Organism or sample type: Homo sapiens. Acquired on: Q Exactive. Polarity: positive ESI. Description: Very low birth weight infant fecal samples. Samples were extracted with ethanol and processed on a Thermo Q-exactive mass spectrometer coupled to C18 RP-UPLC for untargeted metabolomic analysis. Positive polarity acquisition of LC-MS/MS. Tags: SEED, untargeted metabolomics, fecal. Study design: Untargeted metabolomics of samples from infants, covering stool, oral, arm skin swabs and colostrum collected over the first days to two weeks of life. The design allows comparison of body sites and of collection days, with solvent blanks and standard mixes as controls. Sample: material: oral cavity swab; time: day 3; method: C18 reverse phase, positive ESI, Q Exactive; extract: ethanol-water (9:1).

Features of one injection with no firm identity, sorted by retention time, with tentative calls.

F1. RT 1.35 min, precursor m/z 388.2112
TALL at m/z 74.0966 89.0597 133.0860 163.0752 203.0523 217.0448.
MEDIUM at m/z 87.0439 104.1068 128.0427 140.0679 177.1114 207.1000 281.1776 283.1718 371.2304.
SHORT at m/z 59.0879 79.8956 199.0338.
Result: Best ion formula, uncertain: C22H30NO5+. This scan alone may not settle the call. Estimated probability 0.75.
Peak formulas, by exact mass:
- 74.0966 C4H12N+
- 87.0439 C4H7O2+
- 104.1068 C5H14NO+
- 163.0752 C10H11O2+

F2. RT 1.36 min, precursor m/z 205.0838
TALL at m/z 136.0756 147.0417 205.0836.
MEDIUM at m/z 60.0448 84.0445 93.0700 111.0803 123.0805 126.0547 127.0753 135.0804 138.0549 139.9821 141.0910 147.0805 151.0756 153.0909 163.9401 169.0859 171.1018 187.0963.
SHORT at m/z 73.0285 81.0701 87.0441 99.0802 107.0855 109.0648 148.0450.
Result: Best ion formula, uncertain: C10H14NaO3+. Estimated probability 0.65.
Ranked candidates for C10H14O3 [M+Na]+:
- 2,2,6-trimethyl-7,7a-dihydro-3aH-1,3-benzodioxol-4-one, CC1=CC(=O)C2OC(C)(C)OC2C1 (0.05)
- 2,2-dimethyl-4,4a,8,8a-tetrahydro-1,3-benzodioxin-5-one, CC1(C)OCC2C(=O)C=CCC2O1 (0.04)
- 2,2,3a-trimethyl-4,7a-dihydro-1,3-benzodioxol-5-one, CC1(C)OC2C=CC(=O)CC2(C)O1 (0.03)
- something else (0.88)
Peak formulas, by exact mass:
- 73.0285 C3H5O2+ (C7H9NaO lost)
- 81.0701 C6H9+ (C4H5NaO3 lost)
- 87.0441 C4H7O2+ (C6H7NaO lost)
- 93.0700 C7H9+ (C3H5NaO3 lost)
- 99.0802 C6H11O+ (C4H3NaO2 lost)
- 107.0855 C8H11+ (C2H3NaO3 lost)
- 109.0648 C7H9O+ (C3H5NaO2 lost)
- 111.0803 C7H11O+ (C3H3NaO2 lost)
- 123.0805 C8H11O+ (C2H3NaO2 lost)
- 127.0753 C7H11O2+ (C3H3NaO lost)
- 135.0804 C9H11O+ (CH3NaO2 lost)
- 141.0910 C8H13O2+ (C2HNaO lost)
- 147.0417 C7H8NaO2+ (C3H6O lost)
- 147.0805 C10H11O+ (H3NaO2 lost)
- 151.0756 C9H11O2+ (CH3NaO lost)
- 153.0909 C9H13O2+ (CHNaO lost)
- 169.0859 C9H13O3+ (CHNa lost)
- 205.0836 C10H14NaO3+ precursor

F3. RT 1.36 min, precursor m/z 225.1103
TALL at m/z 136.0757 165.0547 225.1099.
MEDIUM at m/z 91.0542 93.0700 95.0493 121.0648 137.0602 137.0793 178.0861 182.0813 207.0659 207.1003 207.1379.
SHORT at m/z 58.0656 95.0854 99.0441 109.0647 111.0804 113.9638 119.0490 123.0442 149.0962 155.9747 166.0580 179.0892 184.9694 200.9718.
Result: Ion formula C10H18NaO4+; adduct and structure open. This scan alone may not settle the call. Much of the strong signal is not assigned to this ion.

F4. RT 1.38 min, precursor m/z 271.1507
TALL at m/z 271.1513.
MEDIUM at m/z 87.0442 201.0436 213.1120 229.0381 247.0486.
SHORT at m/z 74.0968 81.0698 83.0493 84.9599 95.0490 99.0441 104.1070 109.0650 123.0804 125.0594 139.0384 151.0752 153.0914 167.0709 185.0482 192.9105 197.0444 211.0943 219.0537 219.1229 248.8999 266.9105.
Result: By mass alone: 104.1070 C5H14NO+, 87.0442 C4H7O2+, 81.0698 C6H9+, 74.0968 C4H12N+.

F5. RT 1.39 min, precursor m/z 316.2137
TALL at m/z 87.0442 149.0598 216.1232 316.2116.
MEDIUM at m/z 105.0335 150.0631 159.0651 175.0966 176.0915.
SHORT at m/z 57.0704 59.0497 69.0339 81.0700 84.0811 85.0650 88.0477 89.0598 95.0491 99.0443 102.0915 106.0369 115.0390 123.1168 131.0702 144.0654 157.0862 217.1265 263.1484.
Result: C16H30NO5+; most likely C16H29NO5 as [M+H]+. No structure assigned. This scan alone may not settle the call. Estimated probability 0.80.
Ranked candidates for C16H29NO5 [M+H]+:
- COC(=O)CCC(=O)OCCN1C(C)(C)CC(O)CC1(C)C (0.35)
- C=C(CC(=O)OC)OOCCN1C(C)(C)CC(O)CC1(C)C (0.04)
- something else (0.61)
Peak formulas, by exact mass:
- 87.0442 C4H7O2+
- 105.0335 C7H5O+
- 149.0598 C9H9O2+ (C7H21NO3 lost)
- 159.0651 C7H11O4+ (C9H19NO lost)
- 175.0966 C8H15O4+ (C8H15NO lost)
- 176.0915 C7H14NO4+ (C9H16O lost)
- 216.1232 C10H18NO4+ (C6H12O lost)
- 316.2116 C16H30NO5+ precursor

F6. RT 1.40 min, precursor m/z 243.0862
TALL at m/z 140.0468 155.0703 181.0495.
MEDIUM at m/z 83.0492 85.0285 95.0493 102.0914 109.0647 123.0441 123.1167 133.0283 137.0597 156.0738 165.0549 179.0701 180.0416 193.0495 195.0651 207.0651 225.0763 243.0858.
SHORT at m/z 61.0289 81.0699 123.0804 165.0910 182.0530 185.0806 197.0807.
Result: [M+H]+ of C11H14O6; best candidate, uncertain: 2,3-dihydroxy-1-(4-hydroxy-3,5-dimethoxyphenyl)propan-1-one, COc1cc(C(=O)C(O)CO)cc(OC)c1O. Estimated probability 0.58.
Ranked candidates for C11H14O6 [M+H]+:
- 2,3-dihydroxy-1-(4-hydroxy-3,5-dimethoxyphenyl)propan-1-one, COc1cc(C(=O)C(O)CO)cc(OC)c1O (0.58)
- methyl 2-hydroxy-2-(4-hydroxy-3,5-dimethoxyphenyl)acetate, COC(=O)C(O)c1cc(OC)c(O)c(OC)c1 (0.03)
- something else (0.39)
Peak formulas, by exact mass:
- 61.0289 C2H5O2+ (C9H10O4 lost)
- 81.0699 C6H9+ (C5H6O6 lost)
- 83.0492 C5H7O+ (C6H8O5 lost)
- 85.0285 C4H5O2+ (C7H10O4 lost)
- 95.0493 C6H7O+ (C5H8O5 lost)
- 109.0647 C7H9O+ (C4H6O5 lost)
- 123.0441 C7H7O2+ (C4H8O4 lost)
- 123.0804 C8H11O+ (C3H4O5 lost)
- 133.0283 C8H5O2+ (C3H10O4 lost)
- 137.0597 C8H9O2+ (C3H6O4 lost)
- 140.0468 C7H8O3+•
- 155.0703 C8H11O3+ (C3H4O3 lost)
- 165.0549 C9H9O3+ (C2H6O3 lost)
- 165.0910 C10H13O2+ (CH2O4 lost)
- 179.0701 C10H11O3+ (CH2O2 + H2O lost)
- 181.0495 C9H9O4+ (C2H6O2 lost)
- 185.0806 C9H13O4+ (C2H2O2 lost)
- 193.0495 C10H9O4+ (CH6O2 lost)
- 195.0651 C10H11O4+ (CH4O2 lost)
- 197.0807 C10H13O4+ (CH2O2 lost)
- 207.0651 C11H11O4+ (2 H2O lost)
- 225.0763 C11H13O5+ (H2O lost)
- 243.0858 C11H15O6+ precursor

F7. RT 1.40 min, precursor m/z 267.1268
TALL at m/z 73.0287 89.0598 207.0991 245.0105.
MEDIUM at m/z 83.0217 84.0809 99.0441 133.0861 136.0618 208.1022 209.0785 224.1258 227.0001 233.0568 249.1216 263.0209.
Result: By mass alone: 89.0598 C4H9O2+, 84.0809 C5H10N+, 73.0287 C3H5O2+.

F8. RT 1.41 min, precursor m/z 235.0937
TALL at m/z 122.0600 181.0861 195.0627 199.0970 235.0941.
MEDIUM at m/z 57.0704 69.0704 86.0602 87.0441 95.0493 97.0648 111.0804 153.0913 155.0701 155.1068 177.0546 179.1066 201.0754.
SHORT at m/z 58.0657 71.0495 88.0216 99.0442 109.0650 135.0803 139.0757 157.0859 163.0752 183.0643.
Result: C11H16NaO4+; most likely C11H16O4 as [M+Na]+. No structure assigned. This scan alone may not settle the call. Estimated probability 0.84.
Peak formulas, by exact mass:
- 57.0704 C4H9+ (C7H7NaO4 lost)
- 69.0704 C5H9+ (C6H7NaO4 lost)
- 71.0495 C4H7O+ (C7H9NaO3 lost)
- 87.0441 C4H7O2+ (C7H9NaO2 lost)
- 95.0493 C6H7O+ (C5H9NaO3 lost)
- 97.0648 C6H9O+ (C5H7NaO3 lost)
- 99.0442 C5H7O2+ (C6H9NaO2 lost)
- 109.0650 C7H9O+ (C4H7NaO3 lost)
- 111.0804 C7H11O+ (C4H5NaO3 lost)
- 135.0803 C9H11O+ (C2H5NaO3 lost)
- 139.0757 C8H11O2+ (C3H5NaO2 lost)
- 153.0913 C9H13O2+ (C2H3NaO2 lost)
- 155.0701 C8H11O3+ (C3H5NaO lost)
- 155.1068 C9H15O2+ (C2HNaO2 lost)
- 157.0859 C8H13O3+ (C3H3NaO lost)
- 163.0752 C10H11O2+ (CH5NaO2 lost)
- 181.0861 C10H13O3+ (CH3NaO lost)
- 183.0643 C9H11O4+ (C2H5Na lost)
- 195.0627 C8H12NaO4+ (C3H4 lost)
- 199.0970 C10H15O4+ (CHNa lost)
- 235.0941 C11H16NaO4+ precursor

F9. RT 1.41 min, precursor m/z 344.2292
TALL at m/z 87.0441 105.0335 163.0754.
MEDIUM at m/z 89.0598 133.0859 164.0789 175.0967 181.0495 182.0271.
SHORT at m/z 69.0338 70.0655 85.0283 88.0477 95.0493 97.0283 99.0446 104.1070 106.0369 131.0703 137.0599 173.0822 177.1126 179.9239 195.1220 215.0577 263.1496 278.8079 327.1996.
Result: Likely heptaethylene glycol, OCCOCCOCCOCCOCCOCCOCCO (C14H30O8, [M+NH4]+). Estimated probability 0.73.
Ranked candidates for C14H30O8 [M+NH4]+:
- heptaethylene glycol, OCCOCCOCCOCCOCCOCCOCCO (0.73)
- something else (0.27)
Peak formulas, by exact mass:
- 87.0441 C4H7O2+
- 89.0598 C4H9O2+
- 105.0335 C7H5O+
- 131.0703 C6H11O3+
- 133.0859 C6H13O3+
- 163.0754 C10H11O2+ (C4H23NO6 lost)
- 175.0967 C8H15O4+ (C6H19NO4 lost)
- 177.1126 C8H17O4+ (C6H17NO4 lost)
- 263.1496 C12H23O6+ (C2H11NO2 lost)

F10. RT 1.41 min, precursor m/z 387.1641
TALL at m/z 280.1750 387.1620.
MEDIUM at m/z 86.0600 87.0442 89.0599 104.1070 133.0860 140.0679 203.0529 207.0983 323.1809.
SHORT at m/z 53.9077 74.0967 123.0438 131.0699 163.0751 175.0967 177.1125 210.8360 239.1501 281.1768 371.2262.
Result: Best ion formula, uncertain: C16H28NaO9+.

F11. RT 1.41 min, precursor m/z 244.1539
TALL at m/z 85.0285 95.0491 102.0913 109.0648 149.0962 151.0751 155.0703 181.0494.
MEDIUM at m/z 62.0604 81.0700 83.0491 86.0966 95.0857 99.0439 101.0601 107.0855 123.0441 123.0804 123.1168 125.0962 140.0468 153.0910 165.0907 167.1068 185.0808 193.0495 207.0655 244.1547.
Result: Best ion formula, uncertain: C12H22NO4+. Estimated probability 0.81.
Peak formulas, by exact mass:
- 81.0700 C6H9+ (C6H13NO4 lost)
- 83.0491 C5H7O+ (C7H15NO3 lost)
- 85.0285 C4H5O2+ (C8H17NO2 lost)
- 95.0491 C6H7O+ (C6H15NO3 lost)
- 95.0857 C7H11+ (C5H11NO4 lost)
- 99.0439 C5H7O2+ (C7H15NO2 lost)
- 101.0601 C5H9O2+ (C7H13NO2 lost)
- 107.0855 C8H11+ (C4H11NO4 lost)
- 109.0648 C7H9O+ (C5H13NO3 lost)
- 123.0441 C7H7O2+ (C5H15NO2 lost)
- 123.0804 C8H11O+ (C4H11NO3 lost)
- 123.1168 C9H15+ (C3H7NO4 lost)
- 125.0962 C8H13O+ (C4H9NO3 lost)
- 140.0468 C7H8O3+•
- 149.0962 C10H13O+ (C2H9NO3 lost)
- 151.0751 C9H11O2+ (C3H11NO2 lost)
- 153.0910 C9H13O2+ (C3H9NO2 lost)
- 155.0703 C8H11O3+ (C4H11NO lost)
- 165.0907 C10H13O2+ (C2H9NO2 lost)
- 167.1068 C10H15O2+ (C2H7NO2 lost)
- 185.0808 C9H13O4+ (C3H9N lost)
- 244.1547 C12H22NO4+ precursor

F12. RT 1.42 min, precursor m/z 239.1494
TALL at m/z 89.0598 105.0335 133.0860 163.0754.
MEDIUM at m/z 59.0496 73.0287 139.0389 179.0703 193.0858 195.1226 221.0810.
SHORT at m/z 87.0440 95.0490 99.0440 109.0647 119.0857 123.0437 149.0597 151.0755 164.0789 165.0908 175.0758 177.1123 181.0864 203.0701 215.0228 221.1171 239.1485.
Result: Likely pentaethylene glycol, OCCOCCOCCOCCOCCO or a close isomer (C10H22O6, [M+H]+). Estimated probability 0.70.
Ranked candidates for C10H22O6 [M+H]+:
- pentaethylene glycol, OCCOCCOCCOCCOCCO (0.44)
- something else (0.56)
Peak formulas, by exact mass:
- 59.0496 C3H7O+ (C7H16O5 lost)
- 73.0287 C3H5O2+ (C7H18O4 lost)
- 87.0440 C4H7O2+ (C6H16O4 lost)
- 89.0598 C4H9O2+ (C6H14O4 lost)
- 95.0490 C6H7O+ (C4H16O5 lost)
- 99.0440 C5H7O2+ (C5H16O4 lost)
- 105.0335 C7H5O+ (C3H18O5 lost)
- 109.0647 C7H9O+ (C3H14O5 lost)
- 123.0437 C7H7O2+ (C3H16O4 lost)
- 133.0860 C6H13O3+ (C4H10O3 lost)
- 151.0755 C9H11O2+ (CH12O4 lost)
- 177.1123 C8H17O4+ (C2H6O2 lost)
- 195.1226 C8H19O5+ (C2H4O lost)
- 239.1485 C10H23O6+ precursor

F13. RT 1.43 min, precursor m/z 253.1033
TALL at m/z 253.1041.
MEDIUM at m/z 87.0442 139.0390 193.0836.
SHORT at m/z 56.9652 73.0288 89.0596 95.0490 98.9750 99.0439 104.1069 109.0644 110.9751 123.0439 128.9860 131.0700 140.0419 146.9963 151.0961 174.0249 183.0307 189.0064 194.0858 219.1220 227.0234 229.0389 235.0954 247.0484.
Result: C11H18NaO5+; most likely C11H18O5 as [M+Na]+. No structure assigned. This scan alone may not settle the call. Estimated probability 0.86.
Peak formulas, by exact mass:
- 73.0288 C3H5O2+ (C8H13NaO3 lost)
- 87.0442 C4H7O2+ (C7H11NaO3 lost)
- 89.0596 C4H9O2+ (C7H9NaO3 lost)
- 99.0439 C5H7O2+ (C6H11NaO3 lost)
- 109.0644 C7H9O+ (C4H9NaO4 lost)
- 123.0439 C7H7O2+ (C4H11NaO3 lost)
- 131.0700 C6H11O3+ (C5H7NaO2 lost)
- 139.0390 C7H7O3+ (C4H11NaO2 lost)
- 151.0961 C6H15O4+ (C5H3NaO lost)
- 193.0836 C9H14NaO3+ (C2H4O2 lost)
- 235.0954 C11H16NaO4+ (H2O lost)
- 253.1041 C11H18NaO5+ precursor

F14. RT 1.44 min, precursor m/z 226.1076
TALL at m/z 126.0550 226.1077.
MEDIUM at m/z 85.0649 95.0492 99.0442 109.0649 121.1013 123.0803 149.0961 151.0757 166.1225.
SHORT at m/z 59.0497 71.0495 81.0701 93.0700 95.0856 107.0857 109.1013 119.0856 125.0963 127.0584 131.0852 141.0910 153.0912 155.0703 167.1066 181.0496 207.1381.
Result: Best ion formula, uncertain: C11H16NO4+. Estimated probability 0.83.
Peak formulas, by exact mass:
- 59.0497 C3H7O+ (C8H9NO3 lost)
- 71.0495 C4H7O+ (C7H9NO3 lost)
- 81.0701 C6H9+ (C5H7NO4 lost)
- 85.0649 C5H9O+ (C6H7NO3 lost)
- 93.0700 C7H9+ (C4H7NO4 lost)
- 95.0492 C6H7O+ (C5H9NO3 lost)
- 95.0856 C7H11+ (C4H5NO4 lost)
- 99.0442 C5H7O2+ (C6H9NO2 lost)
- 107.0857 C8H11+ (C3H5NO4 lost)
- 109.0649 C7H9O+ (C4H7NO3 lost)
- 109.1013 C8H13+ (C3H3NO4 lost)
- 119.0856 C9H11+ (C2H5NO4 lost)
- 121.1013 C9H13+ (C2H3NO4 lost)
- 123.0803 C8H11O+ (C3H5NO3 lost)
- 125.0963 C8H13O+ (C3H3NO3 lost)
- 126.0550 C6H8NO2+ (C5H8O2 lost)
- 131.0852 C10H11+ (CH5NO4 lost)
- 141.0910 C8H13O2+ (C3H3NO2 lost)
- 149.0961 C10H13O+ (CH3NO3 lost)
- 151.0757 C9H11O2+ (C2H5NO2 lost)
- 153.0912 C9H13O2+ (C2H3NO2 lost)
- 155.0703 C8H11O3+ (C3H5NO lost)
- 167.1066 C10H15O2+ (CHNO2 lost)
- 181.0496 C9H9O4+ (C2H7N lost)
- 226.1077 C11H16NO4+ precursor

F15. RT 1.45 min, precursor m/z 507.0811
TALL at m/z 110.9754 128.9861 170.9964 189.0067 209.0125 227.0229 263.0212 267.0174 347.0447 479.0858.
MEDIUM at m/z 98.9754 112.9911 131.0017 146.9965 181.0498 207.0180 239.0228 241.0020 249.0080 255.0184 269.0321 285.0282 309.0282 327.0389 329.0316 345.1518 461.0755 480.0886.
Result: Likely metal adduct ion. Estimated probability 0.75.

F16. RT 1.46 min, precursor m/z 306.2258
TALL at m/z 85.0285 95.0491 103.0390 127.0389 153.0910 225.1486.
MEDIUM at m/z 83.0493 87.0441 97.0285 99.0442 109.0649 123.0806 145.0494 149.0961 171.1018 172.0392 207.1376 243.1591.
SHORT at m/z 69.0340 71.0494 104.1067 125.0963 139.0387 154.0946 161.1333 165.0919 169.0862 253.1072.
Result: Best ion formula, uncertain: C15H32NO5+. Estimated probability 0.58.
Peak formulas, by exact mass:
- 69.0340 C4H5O+
- 71.0494 C4H7O+
- 83.0493 C5H7O+
- 85.0285 C4H5O2+
- 87.0441 C4H7O2+
- 95.0491 C6H7O+
- 97.0285 C5H5O2+
- 99.0442 C5H7O2+
- 103.0390 C4H7O3+
- 109.0649 C7H9O+ (C8H23NO4 lost)
- 123.0806 C8H11O+ (C7H21NO4 lost)
- 125.0963 C8H13O+ (C7H19NO4 lost)
- 127.0389 C6H7O3+ (C9H25NO2 lost)
- 139.0387 C7H7O3+ (C8H25NO2 lost)
- 145.0494 C6H9O4+ (C9H23NO lost)
- 149.0961 C10H13O+ (C5H19NO4 lost)
- 153.0910 C9H13O2+ (C6H19NO3 lost)
- 161.1333 C12H17+ (C3H15NO5 lost)
- 165.0919 C10H13O2+ (C5H19NO3 lost)
- 207.1376 C13H19O2+ (C2H13NO3 lost)
- 225.1486 C13H21O3+ (C2H11NO2 lost)
- 243.1591 C13H23O4+ (C2H9NO lost)

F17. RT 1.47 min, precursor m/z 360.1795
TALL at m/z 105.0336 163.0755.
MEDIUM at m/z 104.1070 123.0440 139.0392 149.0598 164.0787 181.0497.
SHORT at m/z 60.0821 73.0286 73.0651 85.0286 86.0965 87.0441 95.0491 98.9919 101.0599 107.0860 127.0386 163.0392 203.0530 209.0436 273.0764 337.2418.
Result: Best ion formula, uncertain: C20H26NO5+. Estimated probability 0.89.
Peak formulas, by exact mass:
- 85.0286 C4H5O2+
- 87.0441 C4H7O2+
- 101.0599 C5H9O2+
- 104.1070 C5H14NO+
- 105.0336 C7H5O+
- 123.0440 C7H7O2+
- 127.0386 C6H7O3+
- 139.0392 C7H7O3+
- 149.0598 C9H9O2+
- 163.0392 C9H7O3+ (C11H19NO2 lost)
- 163.0755 C10H11O2+ (C10H15NO3 lost)
- 181.0497 C9H9O4+ (C11H17NO lost)
- 209.0436 C10H9O5+ (C10H17N lost)
- 273.0764 C15H13O5+ (C5H13N lost)

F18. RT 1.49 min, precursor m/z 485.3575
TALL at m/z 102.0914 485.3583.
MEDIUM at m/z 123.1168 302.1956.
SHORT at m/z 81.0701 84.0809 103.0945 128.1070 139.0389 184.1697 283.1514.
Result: Likely CC1(C)CC(OC(=O)CCC(=O)OC2CC(C)(C)N(CCO)C(C)(C)C2)CC(C)(C)N1CCO (C26H48N2O6, [M+H]+). Likely class: Piperidines. Estimated probability 0.72.
Ranked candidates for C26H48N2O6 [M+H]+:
- CC1(C)CC(OC(=O)CCC(=O)OC2CC(C)(C)N(CCO)C(C)(C)C2)CC(C)(C)N1CCO (0.72)
- CCON1C(C)(C)CC(OC(=O)CCC(=O)OC2CC(C)(C)N(OCC)C(C)(C)C2)CC1(C)C (0.04)
- something else (0.24)
Peak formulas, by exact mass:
- 102.0914 C5H12NO+
- 123.1168 C9H15+
- 128.1070 C7H14NO+
- 302.1956 C15H28NO5+ (C11H21NO lost)
- 485.3583 C26H49N2O6+ precursor

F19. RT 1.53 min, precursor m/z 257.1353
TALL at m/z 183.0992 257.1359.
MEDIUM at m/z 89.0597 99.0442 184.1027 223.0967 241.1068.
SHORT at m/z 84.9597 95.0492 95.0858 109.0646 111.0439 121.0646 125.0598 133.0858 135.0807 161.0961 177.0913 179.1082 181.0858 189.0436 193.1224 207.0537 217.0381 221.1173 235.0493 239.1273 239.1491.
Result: C11H22NaO5+; most likely C11H22O5 as [M+Na]+. No structure assigned. This scan alone may not settle the call. Estimated probability 0.71.
Peak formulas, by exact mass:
- 89.0597 C4H9O2+ (C7H13NaO3 lost)
- 95.0492 C6H7O+ (C5H15NaO4 lost)
- 95.0858 C7H11+ (C4H11NaO5 lost)
- 99.0442 C5H7O2+ (C6H15NaO3 lost)
- 109.0646 C7H9O+ (C4H13NaO4 lost)
- 111.0439 C6H7O2+ (C5H15NaO3 lost)
- 121.0646 C8H9O+ (C3H13NaO4 lost)
- 133.0858 C6H13O3+ (C5H9NaO2 lost)
- 135.0807 C9H11O+ (C2H11NaO4 lost)
- 161.0961 C11H13O+ (H9NaO4 lost)
- 183.0992 C8H16NaO3+ (C3H6O2 lost)
- 257.1359 C11H22NaO5+ precursor
